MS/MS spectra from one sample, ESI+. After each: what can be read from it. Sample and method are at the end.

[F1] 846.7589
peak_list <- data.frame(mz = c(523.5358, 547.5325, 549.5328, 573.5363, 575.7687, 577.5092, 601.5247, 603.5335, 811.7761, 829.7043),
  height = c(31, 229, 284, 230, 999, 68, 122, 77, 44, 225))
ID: Ion formula probably C53H100NO6+. Some main peaks are unassigned, so the spectrum may be mixed. Elutes at 1649 s.

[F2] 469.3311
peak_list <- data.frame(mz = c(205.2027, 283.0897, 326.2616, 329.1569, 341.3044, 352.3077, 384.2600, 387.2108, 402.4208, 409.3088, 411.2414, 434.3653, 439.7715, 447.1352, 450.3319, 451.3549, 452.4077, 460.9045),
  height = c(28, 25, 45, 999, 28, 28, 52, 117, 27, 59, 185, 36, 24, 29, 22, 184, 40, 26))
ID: Ion formula probably C28H46NaO4+. This scan alone may not settle the call. Some main peaks are unassigned, so the spectrum may be mixed. Elutes at 1651 s.

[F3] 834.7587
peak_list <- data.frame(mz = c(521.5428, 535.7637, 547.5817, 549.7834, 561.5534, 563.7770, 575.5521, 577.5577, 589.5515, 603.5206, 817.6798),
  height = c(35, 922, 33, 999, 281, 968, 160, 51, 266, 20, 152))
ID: Composition C52H100NO6+; not identified further. This scan alone may not settle the call. Some main peaks are unassigned, so the spectrum may be mixed. Elutes at 1655 s.

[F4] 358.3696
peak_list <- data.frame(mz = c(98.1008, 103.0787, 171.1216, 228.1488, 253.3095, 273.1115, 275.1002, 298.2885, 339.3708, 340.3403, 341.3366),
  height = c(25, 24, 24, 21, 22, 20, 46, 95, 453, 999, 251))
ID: Ion formula probably C22H48NO2+. This scan alone may not settle the call. Elutes at 1650 s.

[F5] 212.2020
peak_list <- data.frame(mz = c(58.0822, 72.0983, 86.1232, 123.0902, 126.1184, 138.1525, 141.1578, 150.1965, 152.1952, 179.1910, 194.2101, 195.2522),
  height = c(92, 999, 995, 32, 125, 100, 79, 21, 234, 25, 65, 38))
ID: Ion formula probably C13H26NO+. Some main peaks are unassigned, so the spectrum may be mixed. Elutes at 1654 s.

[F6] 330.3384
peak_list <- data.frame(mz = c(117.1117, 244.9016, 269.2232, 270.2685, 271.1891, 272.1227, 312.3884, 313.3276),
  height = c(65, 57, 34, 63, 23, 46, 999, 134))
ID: Composition C20H44NO2+; not identified further. This scan alone may not settle the call. Some main peaks are unassigned, so the spectrum may be mixed. Elutes at 1648 s.

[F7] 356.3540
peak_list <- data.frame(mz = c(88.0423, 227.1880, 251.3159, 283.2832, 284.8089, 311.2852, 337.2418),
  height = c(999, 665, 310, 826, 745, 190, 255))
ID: Composition C22H46NO2+; not identified further. Elutes at 1653 s.

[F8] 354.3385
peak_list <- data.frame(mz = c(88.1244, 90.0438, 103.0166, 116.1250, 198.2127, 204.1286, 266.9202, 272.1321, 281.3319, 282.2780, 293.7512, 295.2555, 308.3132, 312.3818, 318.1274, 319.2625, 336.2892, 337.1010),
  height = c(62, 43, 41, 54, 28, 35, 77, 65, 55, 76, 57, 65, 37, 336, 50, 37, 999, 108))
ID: Ion formula probably C22H44NO2+. Some main peaks are unassigned, so the spectrum may be mixed. Elutes at 1650 s.

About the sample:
Source: Homo sapiens
Mass spectrometer: LTQ Orbitrap Velos
Sample metadata: material: cells; treatment: viral protein E plasmid; time: 48 h; strain: HEK293T
Project: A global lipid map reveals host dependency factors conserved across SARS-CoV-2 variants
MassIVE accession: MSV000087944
